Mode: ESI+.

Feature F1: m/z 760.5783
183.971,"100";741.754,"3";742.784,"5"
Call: Tentative composition C42H83NO8P+. This scan alone may not settle the call. Observed at 68.7 min.

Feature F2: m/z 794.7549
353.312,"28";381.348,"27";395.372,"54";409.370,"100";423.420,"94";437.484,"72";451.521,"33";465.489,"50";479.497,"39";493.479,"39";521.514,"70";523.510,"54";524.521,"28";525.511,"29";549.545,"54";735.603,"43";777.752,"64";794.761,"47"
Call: Tentative composition C50H100NO5+. Observed at 69.3 min.

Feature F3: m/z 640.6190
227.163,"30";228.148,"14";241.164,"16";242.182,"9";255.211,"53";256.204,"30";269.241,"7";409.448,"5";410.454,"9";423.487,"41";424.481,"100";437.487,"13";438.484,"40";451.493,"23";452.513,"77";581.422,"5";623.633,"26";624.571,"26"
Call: Tentative composition C40H82NO4+. Observed at 69.2 min.

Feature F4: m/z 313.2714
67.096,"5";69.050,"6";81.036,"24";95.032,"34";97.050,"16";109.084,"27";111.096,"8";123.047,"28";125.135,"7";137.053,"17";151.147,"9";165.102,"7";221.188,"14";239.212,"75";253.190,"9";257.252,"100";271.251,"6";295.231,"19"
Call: Ion formula C19H37O3+; adduct and structure open. This scan alone may not settle the call. Much of the strong signal is not assigned to this ion. Observed at 68.3 min.

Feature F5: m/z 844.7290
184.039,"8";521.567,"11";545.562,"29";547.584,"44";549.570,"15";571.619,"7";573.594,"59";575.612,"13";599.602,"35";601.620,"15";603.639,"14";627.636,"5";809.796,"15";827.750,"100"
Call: Tentative composition C53H98NO6+. This scan alone may not settle the call. Observed at 69.2 min.

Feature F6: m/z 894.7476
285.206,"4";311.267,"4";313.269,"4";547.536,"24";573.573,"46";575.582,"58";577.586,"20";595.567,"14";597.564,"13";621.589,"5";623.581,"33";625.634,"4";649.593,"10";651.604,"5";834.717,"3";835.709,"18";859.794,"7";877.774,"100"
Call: Tentative composition C57H100NO6+. Observed at 69.1 min.

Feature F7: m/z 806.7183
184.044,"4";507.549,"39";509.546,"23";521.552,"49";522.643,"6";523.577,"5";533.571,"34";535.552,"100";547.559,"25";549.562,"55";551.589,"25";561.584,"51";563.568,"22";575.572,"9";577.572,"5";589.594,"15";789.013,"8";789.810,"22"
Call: Ion formula C50H96NO6+; adduct and structure open. This scan alone may not settle the call. Observed at 69.4 min.

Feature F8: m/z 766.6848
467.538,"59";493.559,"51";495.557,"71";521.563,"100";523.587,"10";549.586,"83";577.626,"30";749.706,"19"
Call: Ion formula C47H92NO6+; adduct and structure open. This scan alone may not settle the call. Observed at 68.7 min.

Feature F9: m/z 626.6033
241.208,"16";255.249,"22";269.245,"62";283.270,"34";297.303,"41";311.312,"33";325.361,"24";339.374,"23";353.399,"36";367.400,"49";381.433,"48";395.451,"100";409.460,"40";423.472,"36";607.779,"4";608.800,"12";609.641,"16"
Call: Tentative composition C39H80NO4+. Observed at 68.5 min.

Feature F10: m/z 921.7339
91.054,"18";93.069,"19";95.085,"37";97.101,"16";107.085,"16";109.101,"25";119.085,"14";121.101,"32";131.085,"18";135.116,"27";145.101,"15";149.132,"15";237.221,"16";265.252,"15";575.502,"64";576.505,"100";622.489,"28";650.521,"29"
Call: Low-mass fragments fit 135.116 C10H15+, 121.101 C9H13+, 109.101 C8H13+, 95.085 C7H11+, 93.069 C7H9+. Observed at 69.4 min.

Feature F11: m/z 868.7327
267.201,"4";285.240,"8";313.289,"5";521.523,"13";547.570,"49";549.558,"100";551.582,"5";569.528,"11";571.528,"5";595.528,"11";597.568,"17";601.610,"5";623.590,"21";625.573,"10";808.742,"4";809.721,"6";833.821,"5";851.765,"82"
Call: Tentative composition C55H98NO6+. Observed at 69.0 min.

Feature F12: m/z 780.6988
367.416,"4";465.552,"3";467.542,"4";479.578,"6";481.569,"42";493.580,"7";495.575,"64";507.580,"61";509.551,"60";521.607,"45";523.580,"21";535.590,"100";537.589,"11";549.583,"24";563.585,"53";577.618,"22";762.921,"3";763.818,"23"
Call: Ion formula C48H94NO6+; adduct and structure open. This scan alone may not settle the call. Observed at 69.2 min.

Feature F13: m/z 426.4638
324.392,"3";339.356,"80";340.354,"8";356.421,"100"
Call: Ion formula C28H60NO+; adduct and structure open. This scan alone may not settle the call. Much of the strong signal is not assigned to this ion. Observed at 68.3 min.

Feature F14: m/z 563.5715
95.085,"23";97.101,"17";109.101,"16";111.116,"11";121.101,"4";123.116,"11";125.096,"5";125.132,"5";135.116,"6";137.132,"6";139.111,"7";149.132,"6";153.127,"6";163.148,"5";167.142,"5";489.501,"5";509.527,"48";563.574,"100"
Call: Tentative composition C38H75O2+. This scan alone may not settle the call. Observed at 69.0 min.

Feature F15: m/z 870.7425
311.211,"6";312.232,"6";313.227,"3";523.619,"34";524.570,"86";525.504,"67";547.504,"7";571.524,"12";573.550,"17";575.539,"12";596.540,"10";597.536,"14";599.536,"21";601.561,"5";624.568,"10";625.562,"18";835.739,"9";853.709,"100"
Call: Tentative composition C55H98NO6+. What was isolated is the M+2 isotope of that ion. Observed at 69.3 min.

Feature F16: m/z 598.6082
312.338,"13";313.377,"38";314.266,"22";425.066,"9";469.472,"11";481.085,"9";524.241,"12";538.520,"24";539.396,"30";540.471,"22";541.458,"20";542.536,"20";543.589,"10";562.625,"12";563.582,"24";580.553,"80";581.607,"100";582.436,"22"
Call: Tentative composition C38H80NO3+. This scan alone may not settle the call. Observed at 69.0 min.

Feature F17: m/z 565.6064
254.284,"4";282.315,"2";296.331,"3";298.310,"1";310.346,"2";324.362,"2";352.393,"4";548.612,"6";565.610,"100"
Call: Ion formula C38H78NO+; adduct and structure open. What was isolated is the M+1 isotope of that ion. Observed at 69.2 min.

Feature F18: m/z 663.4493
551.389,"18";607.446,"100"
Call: Ion formula C42H64O4P+; adduct and structure open. This scan alone may not settle the call. Much of the strong signal is not assigned to this ion. Observed at 68.6 min.

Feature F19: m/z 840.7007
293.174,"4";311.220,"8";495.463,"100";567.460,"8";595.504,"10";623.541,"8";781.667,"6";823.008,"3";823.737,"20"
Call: Tentative composition C53H94NO6+. Observed at 68.4 min.

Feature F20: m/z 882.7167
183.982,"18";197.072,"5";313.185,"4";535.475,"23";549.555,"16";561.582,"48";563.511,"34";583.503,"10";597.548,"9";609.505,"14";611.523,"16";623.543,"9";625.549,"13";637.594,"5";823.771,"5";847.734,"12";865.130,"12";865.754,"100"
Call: Tentative composition C52H99NO7P+. What was isolated is the M+2 isotope of that ion. Observed at 69.4 min.

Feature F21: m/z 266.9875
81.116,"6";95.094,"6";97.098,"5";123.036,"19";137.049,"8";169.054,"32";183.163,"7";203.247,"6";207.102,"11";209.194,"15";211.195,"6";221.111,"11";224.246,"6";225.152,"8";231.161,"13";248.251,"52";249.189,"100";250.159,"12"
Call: Likely inorganic or metal-containing ion. This scan alone may not settle the call. Observed at 69.1 min.

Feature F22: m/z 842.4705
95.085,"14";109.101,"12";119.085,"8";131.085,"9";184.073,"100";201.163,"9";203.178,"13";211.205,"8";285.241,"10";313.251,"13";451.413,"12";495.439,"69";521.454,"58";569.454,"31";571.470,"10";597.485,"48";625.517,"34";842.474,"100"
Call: Low-mass fragments fit 131.085 C10H11+, 119.085 C9H11+, 109.101 C8H13+, 95.085 C7H11+. Observed at 68.7 min.

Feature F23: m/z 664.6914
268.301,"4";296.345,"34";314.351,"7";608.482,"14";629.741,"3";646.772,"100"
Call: Ion formula C44H90NO2+; adduct and structure open. This scan alone may not settle the call. Much of the strong signal is not assigned to this ion. Observed at 68.3 min.

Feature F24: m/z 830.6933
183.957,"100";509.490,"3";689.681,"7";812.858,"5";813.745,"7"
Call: Tentative composition C48H97NO7P+. This scan alone may not settle the call. Observed at 68.9 min.

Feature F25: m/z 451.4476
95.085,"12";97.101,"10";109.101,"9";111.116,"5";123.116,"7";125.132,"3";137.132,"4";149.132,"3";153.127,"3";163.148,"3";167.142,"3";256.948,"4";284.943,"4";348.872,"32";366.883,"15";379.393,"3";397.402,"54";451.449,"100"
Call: Tentative composition C30H59O2+. This scan alone may not settle the call. Observed at 68.9 min.
Ranked candidates for C30H58O2 [M+H]+: Cetyl myristoleate, CCCCC=CCCCCCCCC(=O)OCCCCCCCCCCCCCCCC (0.07); Lauryl oleate, CCCCCCCCC=CCCCCCCCC(=O)OCCCCCCCCCCCC (0.04); octyl (Z)-docos-13-enoate, CCCCCCCCC=CCCCCCCCCCCCC(=O)OCCCCCCCC (0.03); none of these (0.86)

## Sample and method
Organism: Homo sapiens
MS platform: LTQ Orbitrap Velos
Study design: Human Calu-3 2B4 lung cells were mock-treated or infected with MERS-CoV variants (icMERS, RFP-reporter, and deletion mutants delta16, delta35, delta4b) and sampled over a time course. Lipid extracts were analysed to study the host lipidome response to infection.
Method: lipidomics, positive mode
Material: Calu-3 2B4 cells
Treatment: icMERS-CoV infection
Time: 24 hours
Study: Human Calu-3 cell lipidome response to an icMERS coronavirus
